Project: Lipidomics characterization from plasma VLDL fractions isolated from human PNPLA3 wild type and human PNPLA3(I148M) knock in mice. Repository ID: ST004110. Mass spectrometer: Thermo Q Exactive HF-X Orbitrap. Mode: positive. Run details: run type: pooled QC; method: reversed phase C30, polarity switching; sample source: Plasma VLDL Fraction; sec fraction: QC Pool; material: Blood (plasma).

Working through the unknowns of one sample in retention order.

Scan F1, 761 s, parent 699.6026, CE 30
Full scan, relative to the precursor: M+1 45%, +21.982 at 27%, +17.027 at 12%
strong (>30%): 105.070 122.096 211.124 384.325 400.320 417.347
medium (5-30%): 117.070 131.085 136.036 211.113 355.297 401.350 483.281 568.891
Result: Candidate ion formulas, none certain: C44H79N2O4+ (58% of fragment height). Top candidate: [M+H]+ of C44H78N2O4. Assuming C44H79N2O4+: fragments: 417.347 C26H45N2O2+, 211.124 C14H15N2+, 131.085 C10H11+, 122.096 C8H12N+, 117.070 C9H9+, 105.070 C8H9+.

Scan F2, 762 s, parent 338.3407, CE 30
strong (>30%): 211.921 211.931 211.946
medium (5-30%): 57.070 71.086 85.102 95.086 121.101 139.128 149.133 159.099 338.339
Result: Tentative composition C22H44NO+. The call may need more than this one scan. Some main peaks are unassigned, so the spectrum may be mixed. The spectrum may be mixed.

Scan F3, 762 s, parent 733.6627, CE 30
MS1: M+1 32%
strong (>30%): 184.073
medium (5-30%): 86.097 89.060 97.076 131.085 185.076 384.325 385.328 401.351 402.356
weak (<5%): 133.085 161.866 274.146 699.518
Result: Low-mass fragments fit 131.085 C10H11+, 97.076 C5H9N2+, 89.060 C4H9O2+, 86.097 C5H12N+.

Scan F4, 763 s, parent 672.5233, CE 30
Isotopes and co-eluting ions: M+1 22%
strong (>30%): 89.060 [C4H9O2+] 133.086 [C6H13O3+]
medium (5-30%): 106.007 159.802 163.210 177.112 [C8H17O4+] 189.861 269.078 357.126 585.456
Result: Ion C34H74NO11+, likely [M+NH4]+ of C34H70O11; structure open. Confidence 0.88.
Possible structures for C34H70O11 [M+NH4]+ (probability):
- CCCCCCCCCCCCCCOCCOCCOCCOCCOCCOCCOCCOCCOCCOCCO (0.28)
- CCCCCCCCCCCCC(C)OCCOCCOCCOCCOCCOCCOCCOCCOCCOCCO (in silico) (0.05)
- not listed (0.67)

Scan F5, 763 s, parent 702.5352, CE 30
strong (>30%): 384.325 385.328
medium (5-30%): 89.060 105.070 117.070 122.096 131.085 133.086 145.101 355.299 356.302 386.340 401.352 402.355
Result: Tentative composition C35H76NO12+. The call may need more than this one scan. The spectrum may be mixed.

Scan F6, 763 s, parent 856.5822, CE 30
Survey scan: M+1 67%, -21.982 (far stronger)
strong (>30%): 86.097 [C5H12N+] 146.981 [C2H5NaO4P+] 673.514 [C36H75NaO7P+]
medium (5-30%): 71.073 91.055 [C7H7+] 651.532 699.642
weak (<5%): 69.070 95.086 [C7H11+] 145.854 230.140 334.125 531.273 581.674
Result: Likely the lipid PC 40:6 (C48H84NO8P, [M+Na]+). Confidence 0.79.

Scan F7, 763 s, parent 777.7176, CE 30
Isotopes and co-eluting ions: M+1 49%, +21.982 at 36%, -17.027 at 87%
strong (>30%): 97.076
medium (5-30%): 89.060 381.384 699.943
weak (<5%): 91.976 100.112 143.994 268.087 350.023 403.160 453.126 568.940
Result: Low-mass fragments fit 97.076 C5H9N2+, 89.060 C4H9O2+.

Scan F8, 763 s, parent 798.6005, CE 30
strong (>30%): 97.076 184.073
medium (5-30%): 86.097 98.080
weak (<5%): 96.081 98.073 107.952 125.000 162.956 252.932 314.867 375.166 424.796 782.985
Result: The ion is C45H85NO8P+. The spectrum may be mixed.
